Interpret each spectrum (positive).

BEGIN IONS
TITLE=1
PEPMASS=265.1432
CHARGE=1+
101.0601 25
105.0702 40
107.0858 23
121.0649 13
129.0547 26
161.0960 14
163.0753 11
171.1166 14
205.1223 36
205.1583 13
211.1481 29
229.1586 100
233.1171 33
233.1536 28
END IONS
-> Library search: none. No confident formula. Losses from the precursor: CH4O to 233.1171, C2H4O2 to 205.1223. By mass alone: 129.0547 C6H9O3+, 121.0649 C8H9O+, 107.0858 C8H11+, 105.0702 C8H9+, 101.0601 C5H9O2+. tR 605 s.

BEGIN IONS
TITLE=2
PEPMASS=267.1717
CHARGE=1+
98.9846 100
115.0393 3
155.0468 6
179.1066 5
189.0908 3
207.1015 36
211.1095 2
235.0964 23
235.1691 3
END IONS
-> Tentatively Tributyl phosphate, CCCCOP(=O)(OCCCC)OCCCC (C12H27O4P, [M+H]+). Class: Organic phosphoric acids and derivatives. tR 614 s.
Structure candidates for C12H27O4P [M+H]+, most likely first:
  0.63 Tributyl phosphate, CCCCOP(=O)(OCCCC)OCCCC
  0.08 Triisobutyl phosphate, CC(C)COP(=O)(OCC(C)C)OCC(C)C
  0.29 other
Annotated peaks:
  155.0468: C4H12O4P+
  98.9846: H4O4P+

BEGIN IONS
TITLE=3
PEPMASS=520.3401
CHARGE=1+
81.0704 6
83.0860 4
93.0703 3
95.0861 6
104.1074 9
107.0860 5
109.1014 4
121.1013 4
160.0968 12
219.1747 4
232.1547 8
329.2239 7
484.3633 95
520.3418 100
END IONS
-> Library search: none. No confident formula. By mass alone: 104.1074 C5H14NO+, 95.0861 C7H11+, 81.0704 C6H9+. tR 637 s.

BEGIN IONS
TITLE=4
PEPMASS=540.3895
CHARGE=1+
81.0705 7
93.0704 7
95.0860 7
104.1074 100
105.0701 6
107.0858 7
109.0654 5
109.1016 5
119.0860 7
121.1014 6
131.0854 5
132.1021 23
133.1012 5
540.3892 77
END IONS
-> Tentative composition C30H54NO7+. tR 609 s.
Annotated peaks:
  540.3892: precursor
  133.1012: C10H13+
  132.1021: C6H14NO2+
  131.0854: C10H11+
  121.1014: C9H13+
  119.0860: C9H11+
  109.1016: C8H13+
  109.0654: C7H9O+
  107.0858: C8H11+
  105.0701: C8H9+
  104.1074: C5H14NO+
  95.0860: C7H11+
  93.0704: C7H9+
  81.0705: C6H9+

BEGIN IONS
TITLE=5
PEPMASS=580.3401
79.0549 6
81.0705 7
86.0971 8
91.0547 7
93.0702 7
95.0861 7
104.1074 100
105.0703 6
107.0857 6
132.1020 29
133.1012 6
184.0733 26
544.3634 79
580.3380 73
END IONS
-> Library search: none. No confident formula. By mass alone: 133.1012 C10H13+, 132.1020 C6H14NO2+, 107.0857 C8H11+, 105.0703 C8H9+, 104.1074 C5H14NO+, 95.0861 C7H11+, 93.0702 C7H9+, 91.0547 C7H7+, 86.0971 C5H12N+, 81.0705 C6H9+, 79.0549 C6H7+. Possible markers: 104.1074 (choline). tR 620 s.

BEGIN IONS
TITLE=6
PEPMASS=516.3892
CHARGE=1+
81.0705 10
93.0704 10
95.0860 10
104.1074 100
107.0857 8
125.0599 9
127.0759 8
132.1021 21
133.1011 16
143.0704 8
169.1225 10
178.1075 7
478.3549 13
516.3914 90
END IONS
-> Tentatively LDGCC 18:1, CCCCCCCCC=CCCCCCCCC(=O)OCC(O)COC(OCC[N+](C)(C)C)C(=O)[O-] or a related isomer (C28H53NO7, [M+H]+). This scan alone may not settle the call. tR 617 s.
Structure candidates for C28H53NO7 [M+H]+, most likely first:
  0.53 LDGCC 18:1, CCCCCCCCC=CCCCCCCCC(=O)OCC(O)COC(OCC[N+](C)(C)C)C(=O)[O-]
  0.47 other
Annotated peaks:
  516.3914: precursor
  178.1075: C7H16NO4+
  169.1225: C10H17O2+
  143.0704: C7H11O3+
  133.1011: C10H13+
  132.1021: C6H14NO2+
  127.0759: C7H11O2+
  125.0599: C7H9O2+
  107.0857: C8H11+
  104.1074: C5H14NO+
  95.0860: C7H11+
  93.0704: C7H9+
  81.0705: C6H9+

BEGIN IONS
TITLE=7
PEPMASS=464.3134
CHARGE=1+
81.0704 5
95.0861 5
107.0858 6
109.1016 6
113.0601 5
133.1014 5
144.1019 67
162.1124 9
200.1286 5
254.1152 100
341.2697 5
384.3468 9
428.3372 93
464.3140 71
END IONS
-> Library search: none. No confident formula. Losses from the precursor: HCl to 428.3372. By mass alone: 109.1016 C8H13+, 107.0858 C8H11+, 95.0861 C7H11+. tR 630 s.

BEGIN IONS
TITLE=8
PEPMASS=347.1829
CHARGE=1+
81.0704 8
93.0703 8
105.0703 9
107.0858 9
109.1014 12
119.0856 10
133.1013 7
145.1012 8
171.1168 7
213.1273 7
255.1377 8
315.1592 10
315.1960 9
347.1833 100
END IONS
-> Ion C18H28NaO5+, likely [M+Na]+ of C18H28O5; structure open. This scan alone may not settle the call. tR 605 s.
Annotated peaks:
  347.1833: precursor
  213.1273: C15H17O+
  171.1168: C13H15+
  145.1012: C11H13+
  133.1013: C10H13+
  119.0856: C9H11+
  109.1014: C8H13+
  107.0858: C8H11+
  105.0703: C8H9+
  93.0703: C7H9+
  81.0704: C6H9+

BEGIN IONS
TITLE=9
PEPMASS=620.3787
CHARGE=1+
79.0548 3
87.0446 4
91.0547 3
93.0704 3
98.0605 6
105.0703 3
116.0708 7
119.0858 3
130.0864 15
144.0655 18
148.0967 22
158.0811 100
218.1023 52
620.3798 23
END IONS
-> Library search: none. Formula candidates: C34H54NO9+ (score 0.77, explains 100%). Under C34H54NO9+: assigned ions: 218.1023 C9H16NO5+, 158.0811 C7H12NO3+, 87.0446 C4H7O2+. tR 614 s.

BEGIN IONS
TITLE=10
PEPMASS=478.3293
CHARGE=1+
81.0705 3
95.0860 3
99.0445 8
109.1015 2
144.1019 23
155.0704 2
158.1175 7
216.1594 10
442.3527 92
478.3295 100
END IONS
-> Tentative composition C24H49NO6P+. This spectrum alone may not be enough to confirm it. tR 635 s.

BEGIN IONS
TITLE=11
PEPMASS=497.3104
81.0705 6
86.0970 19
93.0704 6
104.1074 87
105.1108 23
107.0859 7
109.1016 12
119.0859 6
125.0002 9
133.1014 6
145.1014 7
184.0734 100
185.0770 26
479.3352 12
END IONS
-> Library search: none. No confident formula. By mass alone: 145.1014 C11H13+, 133.1014 C10H13+, 119.0859 C9H11+, 109.1016 C8H13+, 107.0859 C8H11+, 104.1074 C5H14NO+, 93.0704 C7H9+, 86.0970 C5H12N+, 81.0705 C6H9+. Possible markers: 104.1074 (choline). tR 617 s.

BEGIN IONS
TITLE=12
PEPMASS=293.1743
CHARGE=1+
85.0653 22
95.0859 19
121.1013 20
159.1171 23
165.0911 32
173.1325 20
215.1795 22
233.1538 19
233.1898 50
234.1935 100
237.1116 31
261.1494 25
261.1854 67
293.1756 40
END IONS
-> Tentative composition C17H25O4+. tR 626 s.
Annotated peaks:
  293.1756: precursor
  261.1494: C16H21O3+ (loss of CH4O)
  233.1538: C15H21O2+ (loss of C2H4O2)
  215.1795: C16H23+ (loss of CH2O4)
  173.1325: C13H17+
  165.0911: C10H13O2+
  159.1171: C12H15+
  121.1013: C9H13+
  95.0859: C7H11+
  85.0653: C5H9O+

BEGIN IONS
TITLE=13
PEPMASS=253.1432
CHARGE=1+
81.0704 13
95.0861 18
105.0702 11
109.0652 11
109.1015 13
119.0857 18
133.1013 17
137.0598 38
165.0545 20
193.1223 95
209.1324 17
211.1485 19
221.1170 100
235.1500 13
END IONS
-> Ion C14H21O4+, likely [M+H]+ of C14H20O4; structure open. tR 633 s.
Structure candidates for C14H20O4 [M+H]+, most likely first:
  0.09 COC(=O)CCC(=O)C1=C(C)C(=O)CCC1(C)C (in silico)
  0.07 COC(=O)C1(C)CC2C(=O)CC1(C)C(=O)C2(C)C
  0.84 other
Annotated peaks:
  221.1170: C13H17O3+ (loss of CH4O)
  193.1223: C12H17O2+ (loss of C2H4O2)
  165.0545: C9H9O3+ (loss of C5H12O)
  137.0598: C8H9O2+
  133.1013: C10H13+
  119.0857: C9H11+
  109.1015: C8H13+
  109.0652: C7H9O+
  105.0702: C8H9+
  95.0861: C7H11+
  81.0704: C6H9+

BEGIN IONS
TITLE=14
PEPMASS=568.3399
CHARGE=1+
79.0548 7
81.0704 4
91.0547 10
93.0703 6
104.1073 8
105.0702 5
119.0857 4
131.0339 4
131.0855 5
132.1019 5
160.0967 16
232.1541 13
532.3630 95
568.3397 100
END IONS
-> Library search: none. No confident formula. By mass alone: 105.0702 C8H9+, 104.1073 C5H14NO+, 93.0703 C7H9+, 91.0547 C7H7+, 79.0548 C6H7+. tR 624 s.

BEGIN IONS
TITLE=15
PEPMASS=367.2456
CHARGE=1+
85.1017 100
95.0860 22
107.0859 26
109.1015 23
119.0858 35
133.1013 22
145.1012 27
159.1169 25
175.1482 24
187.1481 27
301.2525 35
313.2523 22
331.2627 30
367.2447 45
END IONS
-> Tentative composition C19H36NaO5+. Another ion of the same compound would help confirm this. tR 610 s.
Annotated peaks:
  367.2447: precursor
  187.1481: C14H19+
  175.1482: C13H19+
  159.1169: C12H15+
  145.1012: C11H13+
  133.1013: C10H13+
  119.0858: C9H11+
  109.1015: C8H13+
  107.0859: C8H11+
  95.0860: C7H11+
  85.1017: C6H13+

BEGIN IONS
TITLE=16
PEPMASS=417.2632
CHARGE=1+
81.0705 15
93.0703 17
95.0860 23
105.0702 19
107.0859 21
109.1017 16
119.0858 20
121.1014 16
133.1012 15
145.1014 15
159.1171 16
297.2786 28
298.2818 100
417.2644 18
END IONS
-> Composition C25H37O5+; not identified further. tR 630 s.
Annotated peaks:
  417.2644: precursor
  159.1171: C12H15+
  145.1014: C11H13+
  133.1012: C10H13+
  121.1014: C9H13+
  119.0858: C9H11+
  109.1017: C8H13+
  107.0859: C8H11+
  105.0702: C8H9+
  95.0860: C7H11+
  93.0703: C7H9+
  81.0705: C6H9+

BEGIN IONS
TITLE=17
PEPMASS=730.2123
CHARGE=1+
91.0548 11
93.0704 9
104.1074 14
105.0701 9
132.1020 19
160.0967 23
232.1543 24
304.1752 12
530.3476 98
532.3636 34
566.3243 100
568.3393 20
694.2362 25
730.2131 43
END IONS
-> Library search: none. No confident formula. By mass alone: 132.1020 C6H14NO2+, 105.0701 C8H9+, 104.1074 C5H14NO+, 93.0704 C7H9+, 91.0548 C7H7+. tR 630 s.

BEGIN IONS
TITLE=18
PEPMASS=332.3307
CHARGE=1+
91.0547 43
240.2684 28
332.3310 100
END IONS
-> Tentatively Benzyl-dimethyl-tetradecylammonium, CCCCCCCCCCCCCC[N+](C)(C)Cc1ccccc1 or a related isomer (C23H42N, [M]+). Class: Benzene and substituted derivatives. tR 625 s.
Structure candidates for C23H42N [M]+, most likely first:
  0.32 Benzyl-dimethyl-tetradecylammonium, CCCCCCCCCCCCCC[N+](C)(C)Cc1ccccc1
  0.68 other
Annotated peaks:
  332.3310: precursor
  240.2684: C16H34N+ (loss of C7H8)
  91.0547: C7H7+

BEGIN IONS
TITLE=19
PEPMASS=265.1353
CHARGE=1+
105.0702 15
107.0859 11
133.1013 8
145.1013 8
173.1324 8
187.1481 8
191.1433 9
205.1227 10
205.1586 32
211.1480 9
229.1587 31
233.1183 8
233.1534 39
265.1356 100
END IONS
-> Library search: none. No confident formula. Losses from the precursor: HCl to 229.1587. By mass alone: 173.1324 C13H17+, 145.1013 C11H13+, 133.1013 C10H13+, 107.0859 C8H11+, 105.0702 C8H9+. tR 606 s.

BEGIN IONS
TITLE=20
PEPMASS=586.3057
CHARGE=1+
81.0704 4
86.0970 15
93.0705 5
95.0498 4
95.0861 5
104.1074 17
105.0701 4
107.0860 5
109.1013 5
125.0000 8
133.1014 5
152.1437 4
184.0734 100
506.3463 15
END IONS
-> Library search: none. No confident formula. By mass alone: 107.0860 C8H11+, 104.1074 C5H14NO+, 95.0861 C7H11+, 86.0970 C5H12N+. Possible markers: 104.1074 (choline). tR 620 s.

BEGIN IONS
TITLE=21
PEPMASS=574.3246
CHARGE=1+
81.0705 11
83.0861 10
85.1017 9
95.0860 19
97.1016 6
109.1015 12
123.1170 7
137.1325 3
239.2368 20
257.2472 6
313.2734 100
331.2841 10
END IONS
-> Composition C25H52NO11S+; not identified further. tR 635 s.

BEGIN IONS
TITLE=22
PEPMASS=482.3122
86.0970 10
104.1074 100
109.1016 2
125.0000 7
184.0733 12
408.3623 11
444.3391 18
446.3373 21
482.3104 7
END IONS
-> Tentative composition C26H44NO7+. This spectrum alone may not be enough to confirm it. tR 629 s.
Annotated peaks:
  482.3104: precursor
  184.0733: C9H12O4+•
  104.1074: C5H14NO+
  86.0970: C5H12N+

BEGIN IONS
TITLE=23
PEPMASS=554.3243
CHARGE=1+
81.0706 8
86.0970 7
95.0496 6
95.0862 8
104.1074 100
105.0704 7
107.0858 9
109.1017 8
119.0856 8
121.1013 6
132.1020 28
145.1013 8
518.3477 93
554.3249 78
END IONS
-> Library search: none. No confident formula. By mass alone: 145.1013 C11H13+, 132.1020 C6H14NO2+, 121.1013 C9H13+, 119.0856 C9H11+, 109.1017 C8H13+, 107.0858 C8H11+, 105.0704 C8H9+, 104.1074 C5H14NO+, 95.0862 C7H11+, 95.0496 C6H7O+, 86.0970 C5H12N+, 81.0706 C6H9+. Possible markers: 104.1074 (choline). tR 611 s.

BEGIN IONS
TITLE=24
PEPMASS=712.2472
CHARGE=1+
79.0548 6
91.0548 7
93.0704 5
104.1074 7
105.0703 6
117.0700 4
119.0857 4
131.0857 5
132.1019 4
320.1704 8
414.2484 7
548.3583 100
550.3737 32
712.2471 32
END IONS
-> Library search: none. No confident formula. By mass alone: 105.0703 C8H9+, 104.1074 C5H14NO+, 93.0704 C7H9+, 91.0548 C7H7+, 79.0548 C6H7+. tR 613 s.

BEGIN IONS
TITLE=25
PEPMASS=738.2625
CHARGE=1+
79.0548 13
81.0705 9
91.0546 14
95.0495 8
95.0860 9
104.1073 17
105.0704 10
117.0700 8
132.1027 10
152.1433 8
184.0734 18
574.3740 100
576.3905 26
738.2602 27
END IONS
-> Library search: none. No confident formula. By mass alone: 152.1433 C10H18N+, 132.1027 C6H14NO2+, 117.0700 C9H9+, 105.0704 C8H9+, 104.1073 C5H14NO+, 95.0860 C7H11+, 95.0495 C6H7O+, 91.0546 C7H7+, 81.0705 C6H9+, 79.0548 C6H7+. Possible markers: 104.1073 (choline). tR 624 s.

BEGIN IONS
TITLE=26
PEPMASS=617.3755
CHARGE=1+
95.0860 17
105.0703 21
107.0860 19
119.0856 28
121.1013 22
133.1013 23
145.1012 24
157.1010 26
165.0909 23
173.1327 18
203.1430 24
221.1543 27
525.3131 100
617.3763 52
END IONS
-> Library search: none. Formula candidates: C39H54O4P+ (score 0.10, explains 92%); C29H53N4O10+ (score 0.09, explains 92%). By mass alone: 173.1327 C13H17+, 157.1010 C12H13+, 145.1012 C11H13+, 133.1013 C10H13+, 121.1013 C9H13+, 119.0856 C9H11+, 107.0860 C8H11+, 105.0703 C8H9+, 95.0860 C7H11+. tR 627 s.

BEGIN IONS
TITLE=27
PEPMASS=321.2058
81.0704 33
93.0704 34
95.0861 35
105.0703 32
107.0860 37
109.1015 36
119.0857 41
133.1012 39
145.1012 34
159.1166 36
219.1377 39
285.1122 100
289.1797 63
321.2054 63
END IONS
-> Composition C19H29O4+; not identified further. tR 610 s.
Annotated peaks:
  321.2054: precursor
  289.1797: C18H25O3+ (loss of CH4O)
  219.1377: C14H19O2+
  159.1166: C12H15+
  145.1012: C11H13+
  133.1012: C10H13+
  119.0857: C9H11+
  109.1015: C8H13+
  107.0860: C8H11+
  105.0703: C8H9+
  95.0861: C7H11+
  93.0704: C7H9+
  81.0704: C6H9+

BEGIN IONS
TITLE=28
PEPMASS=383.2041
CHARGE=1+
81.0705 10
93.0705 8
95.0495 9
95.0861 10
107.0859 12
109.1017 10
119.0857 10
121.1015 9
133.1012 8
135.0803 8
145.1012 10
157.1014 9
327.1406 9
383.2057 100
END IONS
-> Tentatively Tributyl citrate, CCCCOC(=O)CC(O)(CC(=O)OCCCC)C(=O)OCCCC or a related isomer (C18H32O7, [M+Na]+). Another ion of the same compound would help confirm this. tR 631 s.
Annotated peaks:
  383.2057: precursor
  157.1014: C12H13+
  145.1012: C11H13+
  135.0803: C9H11O+
  133.1012: C10H13+
  121.1015: C9H13+
  119.0857: C9H11+
  109.1017: C8H13+
  107.0859: C8H11+
  95.0861: C7H11+
  95.0495: C6H7O+
  93.0705: C7H9+
  81.0705: C6H9+

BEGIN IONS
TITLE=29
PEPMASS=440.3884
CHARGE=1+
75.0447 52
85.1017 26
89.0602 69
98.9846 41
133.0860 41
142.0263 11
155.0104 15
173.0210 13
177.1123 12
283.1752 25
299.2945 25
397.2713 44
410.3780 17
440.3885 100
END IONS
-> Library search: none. No confident formula. By mass alone: 133.0860 C6H13O3+, 89.0602 C4H9O2+, 85.1017 C6H13+, 75.0447 C3H7O2+. Possible markers: 133.0860 (polyethylene glycol unit), 89.0602 (polyethylene glycol unit). tR 618 s.

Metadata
Source given for the study: environmental samples
Instrument: Q Exactive
Material: seawater dissolved organic matter
Setting: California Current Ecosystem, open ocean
Extract: solid-phase extraction, PPL cartridge
Data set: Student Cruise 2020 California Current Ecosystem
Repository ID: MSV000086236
